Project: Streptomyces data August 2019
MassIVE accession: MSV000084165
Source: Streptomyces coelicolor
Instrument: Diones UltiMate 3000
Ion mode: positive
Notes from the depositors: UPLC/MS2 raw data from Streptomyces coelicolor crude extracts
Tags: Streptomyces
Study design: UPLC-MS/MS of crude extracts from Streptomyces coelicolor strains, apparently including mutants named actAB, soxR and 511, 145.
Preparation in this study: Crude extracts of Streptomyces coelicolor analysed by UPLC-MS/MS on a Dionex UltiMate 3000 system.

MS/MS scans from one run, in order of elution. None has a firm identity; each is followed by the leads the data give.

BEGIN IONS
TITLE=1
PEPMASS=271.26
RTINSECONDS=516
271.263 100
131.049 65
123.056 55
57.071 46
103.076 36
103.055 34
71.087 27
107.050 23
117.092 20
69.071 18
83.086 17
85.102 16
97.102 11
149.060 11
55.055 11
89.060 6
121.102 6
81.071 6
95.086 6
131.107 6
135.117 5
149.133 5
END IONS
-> Small ions: 71.087 C5H11+, 69.071 C5H9+, 57.071 C4H9+, 55.055 C4H7+.

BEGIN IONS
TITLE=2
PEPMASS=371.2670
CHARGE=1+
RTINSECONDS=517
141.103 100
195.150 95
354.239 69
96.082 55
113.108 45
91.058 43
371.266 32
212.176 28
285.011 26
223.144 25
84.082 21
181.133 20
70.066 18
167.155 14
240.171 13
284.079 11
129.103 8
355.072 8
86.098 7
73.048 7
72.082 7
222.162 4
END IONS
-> Small ions: 113.108 C6H13N2+, 96.082 C6H10N+, 86.098 C5H12N+, 84.082 C5H10N+, 72.082 C4H10N+, 70.066 C4H8N+. Commonly read as 84.082 (lysine or pipecolate immonium), 70.066 (proline immonium), though other structures fit.

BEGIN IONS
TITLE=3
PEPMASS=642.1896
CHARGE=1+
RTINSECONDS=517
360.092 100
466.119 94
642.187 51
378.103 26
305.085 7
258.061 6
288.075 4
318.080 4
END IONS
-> Unassigned.

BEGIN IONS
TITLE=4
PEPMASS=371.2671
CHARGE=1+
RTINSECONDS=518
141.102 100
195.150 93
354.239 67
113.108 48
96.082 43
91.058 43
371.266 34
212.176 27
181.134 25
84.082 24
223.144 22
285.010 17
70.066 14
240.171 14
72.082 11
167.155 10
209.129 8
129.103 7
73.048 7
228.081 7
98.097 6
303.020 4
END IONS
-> Small ions: 113.108 C6H13N2+, 98.097 C6H12N+, 96.082 C6H10N+, 84.082 C5H10N+, 72.082 C4H10N+, 70.066 C4H8N+. Commonly read as 84.082 (lysine or pipecolate immonium), though other structures fit.

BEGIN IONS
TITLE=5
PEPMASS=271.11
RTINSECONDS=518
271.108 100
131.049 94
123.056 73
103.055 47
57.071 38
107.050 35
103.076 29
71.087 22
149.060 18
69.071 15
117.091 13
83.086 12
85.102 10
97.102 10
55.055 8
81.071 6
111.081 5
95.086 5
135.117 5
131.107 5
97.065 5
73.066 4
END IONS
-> Small ions: 97.102 C7H13+, 95.086 C7H11+, 85.102 C6H13+, 83.086 C6H11+, 81.071 C6H9+, 71.087 C5H11+, 69.071 C5H9+, 57.071 C4H9+, 55.055 C4H7+.

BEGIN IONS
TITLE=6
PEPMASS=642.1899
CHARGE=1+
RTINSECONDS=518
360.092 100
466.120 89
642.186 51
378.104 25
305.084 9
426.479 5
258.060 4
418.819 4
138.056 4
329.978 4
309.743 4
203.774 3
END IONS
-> Not annotated.

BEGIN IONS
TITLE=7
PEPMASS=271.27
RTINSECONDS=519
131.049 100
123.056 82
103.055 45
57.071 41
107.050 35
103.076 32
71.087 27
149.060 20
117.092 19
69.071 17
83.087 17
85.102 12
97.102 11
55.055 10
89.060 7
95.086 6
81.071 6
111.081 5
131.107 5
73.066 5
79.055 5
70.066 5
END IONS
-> Small ions: 71.087 C5H11+, 69.071 C5H9+, 57.071 C4H9+, 55.055 C4H7+.

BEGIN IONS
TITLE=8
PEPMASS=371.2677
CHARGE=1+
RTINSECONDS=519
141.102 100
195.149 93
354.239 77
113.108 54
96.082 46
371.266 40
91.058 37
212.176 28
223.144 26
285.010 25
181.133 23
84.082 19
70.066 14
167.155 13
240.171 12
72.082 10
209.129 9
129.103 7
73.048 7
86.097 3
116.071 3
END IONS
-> Small ions: 113.108 C6H13N2+, 96.082 C6H10N+, 84.082 C5H10N+, 72.082 C4H10N+, 70.066 C4H8N+. Commonly read as 84.082 (lysine or pipecolate immonium), though other structures fit.

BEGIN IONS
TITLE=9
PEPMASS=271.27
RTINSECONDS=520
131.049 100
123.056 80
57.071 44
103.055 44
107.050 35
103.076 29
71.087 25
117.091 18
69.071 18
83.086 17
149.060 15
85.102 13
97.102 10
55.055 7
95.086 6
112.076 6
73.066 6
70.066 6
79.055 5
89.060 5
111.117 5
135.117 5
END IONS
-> Small ions: 71.087 C5H11+, 70.066 C4H8N+, 69.071 C5H9+, 57.071 C4H9+, 55.055 C4H7+.

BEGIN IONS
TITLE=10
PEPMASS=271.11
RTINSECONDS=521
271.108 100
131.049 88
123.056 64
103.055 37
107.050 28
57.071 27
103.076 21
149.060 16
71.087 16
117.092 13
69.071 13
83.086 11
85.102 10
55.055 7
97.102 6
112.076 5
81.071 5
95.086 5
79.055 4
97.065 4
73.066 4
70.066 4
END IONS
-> Small ions: 97.102 C7H13+, 95.086 C7H11+, 85.102 C6H13+, 83.086 C6H11+, 81.071 C6H9+, 71.087 C5H11+, 69.071 C5H9+, 57.071 C4H9+, 55.055 C4H7+.

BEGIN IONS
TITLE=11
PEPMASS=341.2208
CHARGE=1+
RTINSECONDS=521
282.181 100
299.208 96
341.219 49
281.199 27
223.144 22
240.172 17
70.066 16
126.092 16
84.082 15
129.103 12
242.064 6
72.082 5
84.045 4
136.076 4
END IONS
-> Small ions: 84.082 C5H10N+, 72.082 C4H10N+, 70.066 C4H8N+. Commonly read as 70.066 (proline immonium), though other structures fit.

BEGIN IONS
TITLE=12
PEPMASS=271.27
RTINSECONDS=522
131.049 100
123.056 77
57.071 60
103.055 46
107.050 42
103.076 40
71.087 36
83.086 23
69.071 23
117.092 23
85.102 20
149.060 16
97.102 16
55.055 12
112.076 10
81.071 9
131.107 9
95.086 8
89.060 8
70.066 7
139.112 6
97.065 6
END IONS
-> Small ions: 71.087 C5H11+, 70.066 C4H8N+, 69.071 C5H9+, 57.071 C4H9+, 55.055 C4H7+.

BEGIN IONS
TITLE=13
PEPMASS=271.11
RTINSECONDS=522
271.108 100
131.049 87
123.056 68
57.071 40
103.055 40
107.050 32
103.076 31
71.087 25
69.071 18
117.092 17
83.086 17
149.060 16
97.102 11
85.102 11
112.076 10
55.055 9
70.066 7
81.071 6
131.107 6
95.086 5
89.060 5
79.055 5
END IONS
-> Small ions: 97.102 C7H13+, 95.086 C7H11+, 89.060 C4H9O2+, 85.102 C6H13+, 83.086 C6H11+, 81.071 C6H9+, 79.055 C6H7+, 71.087 C5H11+, 70.066 C4H8N+, 69.071 C5H9+, 57.071 C4H9+, 55.055 C4H7+.

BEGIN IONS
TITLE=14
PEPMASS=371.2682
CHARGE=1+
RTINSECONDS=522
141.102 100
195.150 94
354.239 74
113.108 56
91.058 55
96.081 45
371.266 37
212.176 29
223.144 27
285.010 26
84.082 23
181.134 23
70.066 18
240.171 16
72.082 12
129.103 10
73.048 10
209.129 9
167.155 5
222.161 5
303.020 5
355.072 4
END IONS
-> Small ions: 113.108 C6H13N2+, 84.082 C5H10N+, 72.082 C4H10N+, 70.066 C4H8N+. Commonly read as 84.082 (lysine or pipecolate immonium), 70.066 (proline immonium), though other structures fit.

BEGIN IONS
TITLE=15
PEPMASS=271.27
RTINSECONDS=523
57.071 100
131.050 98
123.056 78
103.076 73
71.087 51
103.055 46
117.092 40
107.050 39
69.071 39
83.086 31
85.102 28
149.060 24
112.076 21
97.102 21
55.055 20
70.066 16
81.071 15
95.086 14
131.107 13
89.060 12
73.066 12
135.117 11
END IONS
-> Small ions: 71.087 C5H11+, 70.066 C4H8N+, 69.071 C5H9+, 57.071 C4H9+, 55.055 C4H7+. Commonly read as 70.066 (proline immonium), though other structures fit.
